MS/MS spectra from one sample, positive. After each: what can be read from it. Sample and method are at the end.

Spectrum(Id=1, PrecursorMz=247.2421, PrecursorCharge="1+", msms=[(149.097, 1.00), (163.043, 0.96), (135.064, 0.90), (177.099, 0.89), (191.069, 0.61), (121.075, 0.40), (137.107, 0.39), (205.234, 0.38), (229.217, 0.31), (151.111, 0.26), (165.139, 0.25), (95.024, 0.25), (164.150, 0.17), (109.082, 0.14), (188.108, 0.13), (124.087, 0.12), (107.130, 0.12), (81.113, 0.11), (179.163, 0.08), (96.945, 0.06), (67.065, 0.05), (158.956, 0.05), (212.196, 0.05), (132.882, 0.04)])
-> No confident formula. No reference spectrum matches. RT 40.3 min.

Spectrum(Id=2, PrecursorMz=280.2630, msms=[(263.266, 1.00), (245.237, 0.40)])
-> Composition C18H34NO+; not identified further. This scan alone may not settle the call. Much of the strong signal is not assigned to this ion. RT 40.4 min.

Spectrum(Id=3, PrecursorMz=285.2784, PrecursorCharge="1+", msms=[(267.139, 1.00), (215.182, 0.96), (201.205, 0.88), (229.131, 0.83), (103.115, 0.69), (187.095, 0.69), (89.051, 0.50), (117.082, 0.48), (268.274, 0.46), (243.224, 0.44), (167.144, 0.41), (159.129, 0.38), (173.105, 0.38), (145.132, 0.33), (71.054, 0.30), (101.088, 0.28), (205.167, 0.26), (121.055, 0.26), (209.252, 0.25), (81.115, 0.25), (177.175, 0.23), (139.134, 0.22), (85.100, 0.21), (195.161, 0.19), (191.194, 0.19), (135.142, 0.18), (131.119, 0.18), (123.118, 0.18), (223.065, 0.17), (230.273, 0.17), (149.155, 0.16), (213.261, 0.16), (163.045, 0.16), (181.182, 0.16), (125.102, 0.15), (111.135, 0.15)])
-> Best ion formula, uncertain: C18H37O2+. Much of the strong signal is not assigned to this ion. RT 41.4 min.

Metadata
Species: Homo sapiens
Mass spectrometer: LTQ Orbitrap Velos
Treatment: MERS-CoV expressing RFP infection
Material: Calu-3 2B4 cells
Time: 3 hours
Method: lipidomics, positive mode
Project: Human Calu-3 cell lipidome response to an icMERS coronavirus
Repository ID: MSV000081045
